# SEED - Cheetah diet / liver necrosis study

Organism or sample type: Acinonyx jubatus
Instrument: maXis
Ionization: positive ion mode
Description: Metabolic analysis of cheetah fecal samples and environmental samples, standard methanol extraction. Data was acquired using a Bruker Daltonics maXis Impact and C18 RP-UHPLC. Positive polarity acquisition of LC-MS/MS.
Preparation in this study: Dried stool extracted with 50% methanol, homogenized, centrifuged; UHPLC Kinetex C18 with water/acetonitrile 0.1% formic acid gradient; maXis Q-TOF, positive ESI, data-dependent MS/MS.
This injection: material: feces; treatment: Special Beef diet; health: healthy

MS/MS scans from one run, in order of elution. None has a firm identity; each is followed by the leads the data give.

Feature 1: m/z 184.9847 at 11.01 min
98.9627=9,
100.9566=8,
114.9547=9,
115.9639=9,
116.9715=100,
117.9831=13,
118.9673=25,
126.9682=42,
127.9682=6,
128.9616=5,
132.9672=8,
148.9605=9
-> Reads as inorganic or metal-containing ion. Confidence 0.80.

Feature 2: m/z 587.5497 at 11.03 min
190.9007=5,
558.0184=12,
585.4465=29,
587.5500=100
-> Reads as inorganic or metal-containing ion. A better scan would help confirm this. Confidence 0.78.

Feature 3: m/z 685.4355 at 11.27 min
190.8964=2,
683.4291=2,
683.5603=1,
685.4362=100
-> Composition C42H63NaO4P+; not identified further. This ion alone may not settle the call.

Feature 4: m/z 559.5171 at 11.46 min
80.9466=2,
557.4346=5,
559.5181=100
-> Reads as inorganic or metal-containing ion. A better scan would help confirm this. Confidence 0.76.

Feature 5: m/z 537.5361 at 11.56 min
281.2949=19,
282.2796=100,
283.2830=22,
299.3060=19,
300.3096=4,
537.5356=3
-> Tentatively N-[2-(hexadecanoylamino)ethyl]hexadecanamide, CCCCCCCCCCCCCCCC(=O)NCCNC(=O)CCCCCCCCCCCCCCC or a related isomer (C34H68N2O2, [M+H]+). Class: Fatty Acyls. Confidence 0.68.
Structure candidates for C34H68N2O2 [M+H]+, most likely first: N-[2-(hexadecanoylamino)ethyl]hexadecanamide, CCCCCCCCCCCCCCCC(=O)NCCNC(=O)CCCCCCCCCCCCCCC: 68%; none of these: 32%
Peaks: 281.2949 C18H37N2+; 282.2796 C18H36NO+; 299.3060 C18H39N2O+; 537.5356 precursor

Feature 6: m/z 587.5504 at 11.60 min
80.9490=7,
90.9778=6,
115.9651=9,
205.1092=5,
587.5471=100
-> Reads as inorganic or metal-containing ion. Confidence 0.65.

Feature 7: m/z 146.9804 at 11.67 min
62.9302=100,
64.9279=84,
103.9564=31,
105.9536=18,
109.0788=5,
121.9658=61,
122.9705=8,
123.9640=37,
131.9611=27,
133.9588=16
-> Reads as inorganic or metal-containing ion. Confidence 0.80.

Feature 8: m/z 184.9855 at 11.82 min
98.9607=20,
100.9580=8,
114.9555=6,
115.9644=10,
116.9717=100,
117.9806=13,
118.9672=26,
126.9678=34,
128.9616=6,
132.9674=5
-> Reads as inorganic or metal-containing ion. Confidence 0.80.

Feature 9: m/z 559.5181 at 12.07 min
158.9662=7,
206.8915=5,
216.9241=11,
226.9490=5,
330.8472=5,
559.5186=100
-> Reads as inorganic or metal-containing ion. Confidence 0.65.

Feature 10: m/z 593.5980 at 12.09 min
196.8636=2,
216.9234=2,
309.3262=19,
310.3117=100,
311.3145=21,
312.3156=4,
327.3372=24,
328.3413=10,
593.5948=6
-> Best ion formula, uncertain: C38H77N2O2+. This spectrum alone may not be enough to confirm it. Confidence 0.83.
Structure candidates for C38H76N2O2 [M+H]+, most likely first: CCCCCCCCCCCCCCCCCC(=O)NCCNC(=O)CCCCCCCCCCCCCCCCC: 52%; N-(2-aminoethyl)-N-octadecanoyloctadecanamide, CCCCCCCCCCCCCCCCCC(=O)N(CCN)C(=O)CCCCCCCCCCCCCCCCC: 3%; none of these: 45%
Peaks: 309.3262 C20H41N2+; 310.3117 C20H40NO+; 327.3372 C20H43N2O+; 593.5948 precursor

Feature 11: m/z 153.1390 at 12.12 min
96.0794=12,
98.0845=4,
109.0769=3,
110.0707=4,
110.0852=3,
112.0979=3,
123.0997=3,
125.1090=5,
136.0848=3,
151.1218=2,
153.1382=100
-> Composition C9H17N2+; not identified further. A better scan would help confirm this.

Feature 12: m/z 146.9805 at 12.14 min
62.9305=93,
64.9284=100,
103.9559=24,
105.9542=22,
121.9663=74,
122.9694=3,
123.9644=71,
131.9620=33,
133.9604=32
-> Reads as inorganic or metal-containing ion. Confidence 0.80.

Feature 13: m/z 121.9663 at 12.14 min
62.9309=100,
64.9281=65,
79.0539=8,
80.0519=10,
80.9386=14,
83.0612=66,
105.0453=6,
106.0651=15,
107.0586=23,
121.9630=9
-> Reads as inorganic or metal-containing ion. Confidence 0.80.

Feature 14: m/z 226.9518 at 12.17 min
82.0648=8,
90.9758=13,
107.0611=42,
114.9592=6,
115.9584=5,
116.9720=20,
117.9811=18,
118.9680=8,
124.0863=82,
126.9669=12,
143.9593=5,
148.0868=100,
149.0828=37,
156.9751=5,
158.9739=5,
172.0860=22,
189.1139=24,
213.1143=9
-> Reads as inorganic or metal-containing ion. A better scan would help confirm this. Confidence 0.78.

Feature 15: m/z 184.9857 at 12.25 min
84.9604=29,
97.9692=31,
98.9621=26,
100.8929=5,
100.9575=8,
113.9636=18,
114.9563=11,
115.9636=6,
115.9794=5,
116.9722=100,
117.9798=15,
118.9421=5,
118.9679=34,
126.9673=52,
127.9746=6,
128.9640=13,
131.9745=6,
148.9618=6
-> Reads as inorganic or metal-containing ion. Confidence 0.80.

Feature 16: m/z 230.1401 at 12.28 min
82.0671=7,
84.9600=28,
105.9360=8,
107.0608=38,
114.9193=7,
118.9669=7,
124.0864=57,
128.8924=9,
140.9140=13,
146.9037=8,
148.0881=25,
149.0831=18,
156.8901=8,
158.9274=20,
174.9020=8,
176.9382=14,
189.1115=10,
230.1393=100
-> Best ion formula, uncertain: C12H16N5+. A better scan would help confirm this.

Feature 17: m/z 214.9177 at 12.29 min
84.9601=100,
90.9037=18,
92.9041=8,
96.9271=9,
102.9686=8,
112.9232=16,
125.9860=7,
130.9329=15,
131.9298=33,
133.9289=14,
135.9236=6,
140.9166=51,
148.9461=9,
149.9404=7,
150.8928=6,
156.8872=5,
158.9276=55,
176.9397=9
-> Reads as inorganic or metal-containing ion. Confidence 0.80.

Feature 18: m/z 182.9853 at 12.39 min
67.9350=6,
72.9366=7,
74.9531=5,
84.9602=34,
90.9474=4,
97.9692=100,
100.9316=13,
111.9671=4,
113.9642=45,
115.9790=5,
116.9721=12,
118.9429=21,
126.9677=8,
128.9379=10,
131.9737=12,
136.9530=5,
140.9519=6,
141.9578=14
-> Reads as inorganic or metal-containing ion. Confidence 0.80.

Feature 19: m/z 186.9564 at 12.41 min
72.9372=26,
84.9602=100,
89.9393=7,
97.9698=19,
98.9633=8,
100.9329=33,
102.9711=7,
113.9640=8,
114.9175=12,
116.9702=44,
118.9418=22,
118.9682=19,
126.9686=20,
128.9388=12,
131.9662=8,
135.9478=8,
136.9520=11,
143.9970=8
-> Reads as inorganic or metal-containing ion. Confidence 0.80.
